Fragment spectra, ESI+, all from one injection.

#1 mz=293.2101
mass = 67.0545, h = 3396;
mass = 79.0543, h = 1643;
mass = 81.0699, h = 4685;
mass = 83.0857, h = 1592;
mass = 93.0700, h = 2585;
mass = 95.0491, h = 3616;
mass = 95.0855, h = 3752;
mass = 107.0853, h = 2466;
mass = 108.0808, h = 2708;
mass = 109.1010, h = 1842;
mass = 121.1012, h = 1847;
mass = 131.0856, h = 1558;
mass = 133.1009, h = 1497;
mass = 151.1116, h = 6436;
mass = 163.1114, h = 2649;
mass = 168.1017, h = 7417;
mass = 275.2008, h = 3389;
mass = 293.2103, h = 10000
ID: Composition C18H29O3+; not identified further. RT = 311 s.
Peaks:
67.0545 = C5H7+
79.0543 = C6H7+
81.0699 = C6H9+
83.0857 = C6H11+
93.0700 = C7H9+
95.0491 = C6H7O+
95.0855 = C7H11+
107.0853 = C8H11+
109.1010 = C8H13+
121.1012 = C9H13+
131.0856 = C10H11+
133.1009 = C10H13+
151.1116 = C10H15O+
163.1114 = C11H15O+
275.2008 = C18H27O2+ loss of H2O
293.2103 = precursor

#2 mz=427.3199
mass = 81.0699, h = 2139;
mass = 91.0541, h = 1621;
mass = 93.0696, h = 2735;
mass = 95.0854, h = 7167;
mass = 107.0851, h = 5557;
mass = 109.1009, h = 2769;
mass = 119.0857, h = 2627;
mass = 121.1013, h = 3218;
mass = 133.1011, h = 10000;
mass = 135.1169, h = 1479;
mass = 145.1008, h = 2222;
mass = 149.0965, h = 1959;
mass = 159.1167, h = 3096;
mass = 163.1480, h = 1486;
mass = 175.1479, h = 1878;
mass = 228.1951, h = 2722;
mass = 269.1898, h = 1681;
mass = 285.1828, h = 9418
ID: Best ion formula, uncertain: C28H43O3+. RT = 318 s.
Chance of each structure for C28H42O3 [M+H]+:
0.34 5,8-Epidioxyergosta-6,9(11),22-trien-3-ol, CC(C)C(C)C=CC(C)C1CCC2C34C=CC5(CC(O)CCC5(C)C3=CCC12C)OO4
0.04 CC12CCC(C=O)CC1C1=CC(=O)C3C(C)(CCC4C(C)(C)C(O)CCC43C)C1CC2
0.04 CC1=C2CCC3C(C)(CCC4(C)C5CC(C)C(=O)CC5(C)CCC34C)C2CC(O)C1=O
0.58 other
Peaks:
81.0699 = C6H9+
91.0541 = C7H7+
93.0696 = C7H9+
95.0854 = C7H11+
107.0851 = C8H11+
109.1009 = C8H13+
119.0857 = C9H11+
121.1013 = C9H13+
133.1011 = C10H13+
135.1169 = C10H15+
145.1008 = C11H13+
149.0965 = C10H13O+
159.1167 = C12H15+
163.1480 = C12H19+
175.1479 = C13H19+
269.1898 = C19H25O+

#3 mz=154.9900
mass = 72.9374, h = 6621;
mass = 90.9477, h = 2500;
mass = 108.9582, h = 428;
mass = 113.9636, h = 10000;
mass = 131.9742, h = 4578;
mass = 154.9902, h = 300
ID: Reads as inorganic or metal-containing ion. RT = 334 s

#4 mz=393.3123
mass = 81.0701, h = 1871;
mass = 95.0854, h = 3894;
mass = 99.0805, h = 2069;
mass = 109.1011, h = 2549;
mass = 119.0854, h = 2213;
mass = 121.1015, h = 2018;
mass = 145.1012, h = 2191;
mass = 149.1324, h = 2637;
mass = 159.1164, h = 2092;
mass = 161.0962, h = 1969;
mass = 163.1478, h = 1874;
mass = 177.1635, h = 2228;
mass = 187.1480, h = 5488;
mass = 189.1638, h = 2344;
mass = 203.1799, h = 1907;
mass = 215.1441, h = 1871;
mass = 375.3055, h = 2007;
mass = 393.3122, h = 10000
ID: Formula candidates: C21H46O4P+ (86% of fragment height); C23H41N2O3+ (86% of fragment height). By mass alone: 163.1478 C12H19+, 159.1164 C12H15+, 149.1324 C11H17+, 145.1012 C11H13+, 121.1015 C9H13+, 119.0854 C9H11+, 109.1011 C8H13+, 99.0805 C6H11O+, 95.0854 C7H11+, 81.0701 C6H9+. RT = 335 s

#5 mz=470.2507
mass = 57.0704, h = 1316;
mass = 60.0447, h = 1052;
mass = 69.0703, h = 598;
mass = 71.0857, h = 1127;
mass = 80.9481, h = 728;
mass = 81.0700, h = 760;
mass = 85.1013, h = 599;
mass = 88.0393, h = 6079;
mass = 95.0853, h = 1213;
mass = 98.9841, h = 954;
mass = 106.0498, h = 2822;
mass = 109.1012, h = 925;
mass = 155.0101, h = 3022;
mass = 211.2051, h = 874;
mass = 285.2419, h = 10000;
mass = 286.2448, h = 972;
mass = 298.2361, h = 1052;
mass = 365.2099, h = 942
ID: A weak lead: LPS 14:0, C20H40NO9P, [M+H]+. RT = 330 s.
Peaks:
57.0704 = C4H9+
60.0447 = C2H6NO+
69.0703 = C5H9+
71.0857 = C5H11+
81.0700 = C6H9+
85.1013 = C6H13+
88.0393 = C3H6NO2+
95.0853 = C7H11+
98.9841 = H4O4P+
106.0498 = C3H8NO3+
109.1012 = C8H13+
155.0101 = C3H8O5P+
211.2051 = C14H27O+
285.2419 = C17H33O3+
365.2099 = C17H34O6P+

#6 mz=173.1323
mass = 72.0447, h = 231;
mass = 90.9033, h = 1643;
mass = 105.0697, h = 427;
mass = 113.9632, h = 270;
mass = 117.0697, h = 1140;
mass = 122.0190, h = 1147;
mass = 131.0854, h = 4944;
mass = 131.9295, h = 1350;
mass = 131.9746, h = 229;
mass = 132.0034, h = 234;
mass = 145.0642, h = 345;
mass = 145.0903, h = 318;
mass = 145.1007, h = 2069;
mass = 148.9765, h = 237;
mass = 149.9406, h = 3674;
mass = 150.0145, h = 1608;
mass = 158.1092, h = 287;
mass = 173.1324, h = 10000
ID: Composition C13H17+; not identified further. RT = 325 s

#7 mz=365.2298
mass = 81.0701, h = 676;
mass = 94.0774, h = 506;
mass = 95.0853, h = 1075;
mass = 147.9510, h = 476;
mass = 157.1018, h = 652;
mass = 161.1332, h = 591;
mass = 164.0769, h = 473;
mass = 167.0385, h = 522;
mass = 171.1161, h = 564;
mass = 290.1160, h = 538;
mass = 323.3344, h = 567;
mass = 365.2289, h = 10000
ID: Best ion formula, uncertain: C19H34NaO5+. This scan alone may not settle the call. RT = 328 s.
Peaks:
81.0701 = C6H9+
95.0853 = C7H11+
157.1018 = C12H13+
161.1332 = C12H17+
171.1161 = C13H15+
365.2289 = precursor

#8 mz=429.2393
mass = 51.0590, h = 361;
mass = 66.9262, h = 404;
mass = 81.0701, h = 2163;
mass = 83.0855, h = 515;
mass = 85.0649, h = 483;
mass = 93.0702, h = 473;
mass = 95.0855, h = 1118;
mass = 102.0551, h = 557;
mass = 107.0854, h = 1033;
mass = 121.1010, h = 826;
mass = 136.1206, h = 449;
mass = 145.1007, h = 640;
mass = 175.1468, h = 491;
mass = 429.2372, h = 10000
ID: Formula candidates: C24H33N2O5+ (76% of fragment height). By mass alone: 145.1007 C11H13+, 121.1010 C9H13+, 107.0854 C8H11+, 102.0551 C4H8NO2+, 95.0855 C7H11+, 93.0702 C7H9+, 85.0649 C5H9O+, 83.0855 C6H11+, 81.0701 C6H9+. RT = 325 s

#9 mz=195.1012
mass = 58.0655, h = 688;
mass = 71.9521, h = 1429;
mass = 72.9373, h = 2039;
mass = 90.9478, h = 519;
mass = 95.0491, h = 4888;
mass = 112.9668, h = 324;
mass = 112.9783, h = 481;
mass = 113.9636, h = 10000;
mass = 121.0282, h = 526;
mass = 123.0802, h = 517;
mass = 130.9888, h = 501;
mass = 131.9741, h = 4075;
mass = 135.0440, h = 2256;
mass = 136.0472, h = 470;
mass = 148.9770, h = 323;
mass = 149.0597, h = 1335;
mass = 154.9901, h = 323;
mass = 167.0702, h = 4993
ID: C11H15O3+; most likely C11H14O3 as [M+H]+. No structure assigned. Some main peaks are unassigned, so the spectrum may be mixed. RT = 333 s

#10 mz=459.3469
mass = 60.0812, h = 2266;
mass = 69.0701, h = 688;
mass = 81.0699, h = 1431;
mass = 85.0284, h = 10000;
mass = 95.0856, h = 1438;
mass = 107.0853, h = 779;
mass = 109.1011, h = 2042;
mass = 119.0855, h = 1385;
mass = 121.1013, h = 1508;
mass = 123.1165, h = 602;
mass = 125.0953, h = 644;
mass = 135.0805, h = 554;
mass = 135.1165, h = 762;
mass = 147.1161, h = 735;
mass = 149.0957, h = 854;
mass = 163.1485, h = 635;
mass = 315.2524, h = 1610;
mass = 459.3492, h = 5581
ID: Best ion formula, uncertain: C29H47O4+. RT = 329 s.
Peaks:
69.0701 = C5H9+
81.0699 = C6H9+
85.0284 = C4H5O2+
95.0856 = C7H11+
107.0853 = C8H11+
109.1011 = C8H13+
119.0855 = C9H11+
121.1013 = C9H13+
123.1165 = C9H15+
125.0953 = C8H13O+
135.0805 = C9H11O+
135.1165 = C10H15+
147.1161 = C11H15+
149.0957 = C10H13O+
163.1485 = C12H19+
315.2524 = C18H35O4+
459.3492 = precursor

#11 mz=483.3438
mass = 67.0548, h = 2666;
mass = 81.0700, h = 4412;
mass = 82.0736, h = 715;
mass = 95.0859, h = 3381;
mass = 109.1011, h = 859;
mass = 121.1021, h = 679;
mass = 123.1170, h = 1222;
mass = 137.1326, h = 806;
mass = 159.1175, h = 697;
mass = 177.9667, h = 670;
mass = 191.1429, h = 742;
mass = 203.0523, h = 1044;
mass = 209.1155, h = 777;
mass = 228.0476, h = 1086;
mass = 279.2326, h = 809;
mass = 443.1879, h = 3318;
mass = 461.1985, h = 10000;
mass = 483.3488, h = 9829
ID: Best ion formula, uncertain: C31H47O4+. This scan alone may not settle the call. RT = 330 s

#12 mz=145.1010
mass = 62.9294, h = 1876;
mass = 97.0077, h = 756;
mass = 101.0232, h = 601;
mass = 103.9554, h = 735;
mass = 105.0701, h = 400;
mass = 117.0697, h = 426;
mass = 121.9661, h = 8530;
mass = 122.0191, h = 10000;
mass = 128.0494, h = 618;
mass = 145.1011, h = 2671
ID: Composition C11H13+; not identified further. May be an in-source fragment. Some main peaks are unassigned, so the spectrum may be mixed. RT = 328 s

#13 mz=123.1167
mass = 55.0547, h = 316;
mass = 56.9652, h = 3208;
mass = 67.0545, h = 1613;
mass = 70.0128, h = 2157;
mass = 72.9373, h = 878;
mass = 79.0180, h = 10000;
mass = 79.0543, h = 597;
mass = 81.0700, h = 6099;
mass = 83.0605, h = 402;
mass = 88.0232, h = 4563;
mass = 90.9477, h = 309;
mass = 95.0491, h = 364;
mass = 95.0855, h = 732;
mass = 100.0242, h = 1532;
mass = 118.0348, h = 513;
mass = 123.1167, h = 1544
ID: Best ion formula, uncertain: C9H15+. Some main peaks are unassigned, so the spectrum may be mixed. RT = 321 s

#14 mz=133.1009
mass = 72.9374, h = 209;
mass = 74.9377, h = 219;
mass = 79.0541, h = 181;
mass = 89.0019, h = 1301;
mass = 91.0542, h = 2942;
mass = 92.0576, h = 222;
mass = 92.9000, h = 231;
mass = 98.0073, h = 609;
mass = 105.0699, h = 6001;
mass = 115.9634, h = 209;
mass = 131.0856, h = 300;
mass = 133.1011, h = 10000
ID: C10H13+; most likely C10H14O as [M+H-H2O]+. No structure assigned. This scan alone may not settle the call. RT = 318 s.
Chance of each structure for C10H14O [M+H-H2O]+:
0.12 4-tert-Butylphenol, CC(C)(C)c1ccc(O)cc1
0.04 p-Cymen-8-ol, Cc1ccc(C(C)(C)O)cc1
0.03 Cuminyl alcohol, CC(C)c1ccc(CO)cc1
0.81 other
Peaks:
91.0542 = C7H7+ loss of C3H6
105.0699 = C8H9+ loss of C2H4
133.1011 = precursor

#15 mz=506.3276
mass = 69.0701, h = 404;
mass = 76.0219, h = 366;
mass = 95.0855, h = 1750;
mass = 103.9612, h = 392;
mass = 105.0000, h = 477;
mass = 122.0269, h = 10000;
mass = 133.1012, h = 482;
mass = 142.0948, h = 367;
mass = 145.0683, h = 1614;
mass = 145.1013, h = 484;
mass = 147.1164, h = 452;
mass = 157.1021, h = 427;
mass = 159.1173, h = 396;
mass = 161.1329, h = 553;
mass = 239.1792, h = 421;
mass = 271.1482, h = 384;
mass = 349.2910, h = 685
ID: Best ion formula, uncertain: C29H48NO4S+. RT = 310 s.
Peaks:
69.0701 = C5H9+
95.0855 = C7H11+
105.0000 = C3H5O2S+
122.0269 = C3H8NO2S+
133.1012 = C10H13+
145.0683 = C7H13OS+
145.1013 = C11H13+
147.1164 = C11H15+
157.1021 = C12H13+
161.1329 = C12H17+
239.1792 = C18H23+
349.2910 = C23H41S+

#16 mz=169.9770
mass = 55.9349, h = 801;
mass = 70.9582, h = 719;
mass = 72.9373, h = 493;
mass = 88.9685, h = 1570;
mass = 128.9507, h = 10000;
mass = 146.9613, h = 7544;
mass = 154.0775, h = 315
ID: Reads as inorganic or metal-containing ion. RT = 326 s

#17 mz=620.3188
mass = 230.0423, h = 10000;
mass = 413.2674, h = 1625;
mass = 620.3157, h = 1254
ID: Best ion formula, uncertain: C29H51NO11P+. Another ion of the same compound would help confirm this. RT = 335 s.
Peaks:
230.0423 = C5H13NO7P+
620.3157 = precursor

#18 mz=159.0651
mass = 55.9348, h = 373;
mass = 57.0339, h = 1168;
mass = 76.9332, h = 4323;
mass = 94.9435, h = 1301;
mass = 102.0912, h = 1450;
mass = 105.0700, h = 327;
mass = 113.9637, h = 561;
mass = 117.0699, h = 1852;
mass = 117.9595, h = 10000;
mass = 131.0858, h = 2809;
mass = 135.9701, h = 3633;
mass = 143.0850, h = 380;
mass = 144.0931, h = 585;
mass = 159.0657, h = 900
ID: Reads as inorganic or metal-containing ion. This scan alone may not settle the call. RT = 333 s

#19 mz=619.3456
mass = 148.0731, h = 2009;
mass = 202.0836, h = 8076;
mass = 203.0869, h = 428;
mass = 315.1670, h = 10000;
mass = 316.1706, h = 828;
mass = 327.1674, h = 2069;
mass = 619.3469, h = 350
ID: [M+Na]+ of C33H48N4O6, probably Stercobilinogen, CCC1C(=O)NC(Cc2[nH]c(Cc3[nH]c(CC4NC(=O)C(C)C4CC)c(C)c3CCC(=O)O)c(CCC(=O)O)c2C)C1C. RT = 311 s.
Chance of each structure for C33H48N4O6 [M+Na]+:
0.77 Stercobilinogen, CCC1C(=O)NC(Cc2[nH]c(Cc3[nH]c(CC4NC(=O)C(C)C4CC)c(C)c3CCC(=O)O)c(CCC(=O)O)c2C)C1C
0.23 other
Peaks:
148.0731 = C7H11NNaO+
202.0836 = C10H13NNaO2+
619.3469 = precursor

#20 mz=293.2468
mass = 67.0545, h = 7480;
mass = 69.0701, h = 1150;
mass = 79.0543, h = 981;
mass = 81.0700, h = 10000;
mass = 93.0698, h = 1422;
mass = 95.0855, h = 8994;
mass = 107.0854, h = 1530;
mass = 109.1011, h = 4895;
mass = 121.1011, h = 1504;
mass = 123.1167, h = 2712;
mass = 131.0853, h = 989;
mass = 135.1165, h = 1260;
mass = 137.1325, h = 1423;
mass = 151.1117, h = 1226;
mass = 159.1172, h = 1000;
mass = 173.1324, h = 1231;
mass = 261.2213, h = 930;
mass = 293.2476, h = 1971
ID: A weak lead: FA 18:3 methyl ester, C19H32O2, [M+H]+. RT = 324 s.
Peaks:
67.0545 = C5H7+
69.0701 = C5H9+
79.0543 = C6H7+
81.0700 = C6H9+
93.0698 = C7H9+
95.0855 = C7H11+
107.0854 = C8H11+
109.1011 = C8H13+
121.1011 = C9H13+
123.1167 = C9H15+
131.0853 = C10H11+
135.1165 = C10H15+
137.1325 = C10H17+
151.1117 = C10H15O+
159.1172 = C12H15+
261.2213 = C18H29O+ loss of CH4O
293.2476 = precursor

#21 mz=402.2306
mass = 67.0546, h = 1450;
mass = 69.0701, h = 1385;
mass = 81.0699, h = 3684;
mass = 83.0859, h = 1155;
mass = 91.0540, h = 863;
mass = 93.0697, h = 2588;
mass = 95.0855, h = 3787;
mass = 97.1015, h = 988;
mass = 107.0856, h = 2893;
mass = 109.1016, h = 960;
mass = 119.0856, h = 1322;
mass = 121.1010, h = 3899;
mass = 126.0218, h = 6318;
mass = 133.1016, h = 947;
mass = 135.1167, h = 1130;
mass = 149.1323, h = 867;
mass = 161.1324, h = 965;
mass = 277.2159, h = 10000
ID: A weak lead: FA 18:3;O amide of taurine, C20H35NO5S, [M+H]+. RT = 314 s.
Peaks:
67.0546 = C5H7+
69.0701 = C5H9+
81.0699 = C6H9+
83.0859 = C6H11+
91.0540 = C7H7+
93.0697 = C7H9+
95.0855 = C7H11+
97.1015 = C7H13+
107.0856 = C8H11+
109.1016 = C8H13+
119.0856 = C9H11+
121.1010 = C9H13+
126.0218 = C2H8NO3S+
133.1016 = C10H13+
135.1167 = C10H15+
149.1323 = C11H17+
161.1324 = C12H17+
277.2159 = C18H29O2+

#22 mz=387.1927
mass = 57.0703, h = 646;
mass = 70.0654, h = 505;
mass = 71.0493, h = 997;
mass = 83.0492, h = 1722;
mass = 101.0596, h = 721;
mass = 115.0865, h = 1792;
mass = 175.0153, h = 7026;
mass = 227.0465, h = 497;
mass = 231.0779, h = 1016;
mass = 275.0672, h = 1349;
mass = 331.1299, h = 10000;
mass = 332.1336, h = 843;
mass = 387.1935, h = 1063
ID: Best ion formula, uncertain: C21H27N2O5+. RT = 328 s.
Peaks:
57.0703 = C4H9+
70.0654 = C4H8N+
71.0493 = C4H7O+
83.0492 = C5H7O+
101.0596 = C5H9O2+
115.0865 = C5H11N2O+
275.0672 = C13H11N2O5+
331.1299 = C17H19N2O5+ loss of C4H8
387.1935 = precursor

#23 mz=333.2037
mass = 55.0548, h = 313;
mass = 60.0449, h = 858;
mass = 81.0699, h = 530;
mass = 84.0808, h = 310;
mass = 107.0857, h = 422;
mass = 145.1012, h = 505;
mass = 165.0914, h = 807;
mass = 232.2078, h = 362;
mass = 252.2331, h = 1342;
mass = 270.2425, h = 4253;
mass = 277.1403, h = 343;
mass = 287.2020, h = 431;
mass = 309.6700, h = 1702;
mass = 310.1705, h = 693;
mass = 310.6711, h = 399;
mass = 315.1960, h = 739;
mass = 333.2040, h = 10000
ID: Best ion formula, uncertain: C18H30NaO4+. This scan alone may not settle the call. RT = 312 s

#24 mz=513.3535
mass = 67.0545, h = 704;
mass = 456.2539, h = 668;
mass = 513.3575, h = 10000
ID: Best ion formula, uncertain: C30H50NaO5+. This scan alone may not settle the call. RT = 311 s.
Peaks:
67.0545 = C5H7+
513.3575 = precursor

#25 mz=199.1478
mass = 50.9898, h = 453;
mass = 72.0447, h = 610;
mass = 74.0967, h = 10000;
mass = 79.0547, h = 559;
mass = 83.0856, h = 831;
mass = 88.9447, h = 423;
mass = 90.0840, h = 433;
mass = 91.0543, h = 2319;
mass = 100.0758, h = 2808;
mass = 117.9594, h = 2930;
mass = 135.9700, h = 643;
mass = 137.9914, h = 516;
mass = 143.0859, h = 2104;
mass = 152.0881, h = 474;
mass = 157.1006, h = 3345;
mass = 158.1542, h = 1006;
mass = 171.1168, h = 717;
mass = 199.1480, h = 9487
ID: Best ion formula, uncertain: C15H19+. May be an in-source fragment. RT = 327 s

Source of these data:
Organism or sample type: Mus musculus
Acquired on: Q Exactive
Extract: methanol-water (1:1)
Treatment: MV
Time: surgery
Latitude and longitude as deposited: 42.06 N, 87.67 W
Method: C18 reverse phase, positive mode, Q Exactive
Sleep: ad libitum
Strain: C57BL/6N
Material: stool
Dataset: ONR Primary - Stool
